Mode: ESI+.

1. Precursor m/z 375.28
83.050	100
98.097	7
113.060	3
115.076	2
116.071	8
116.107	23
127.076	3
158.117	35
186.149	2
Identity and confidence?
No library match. No formula scored well. Low-mass fragments fit 116.071 C5H10NO2+, 98.097 C6H12N+, 83.050 C5H7O+. Retention time: 3.7 min.

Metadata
Mass spectrometer: Q Exactive
Study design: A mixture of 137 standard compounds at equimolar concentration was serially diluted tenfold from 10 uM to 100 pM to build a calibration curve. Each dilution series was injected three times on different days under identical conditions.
Run details: material: mixture of 137 standard compounds; method: Q Exactive; dose: 10 uM; run type: standard
Study: 137 Standarts QE No Background
Accession: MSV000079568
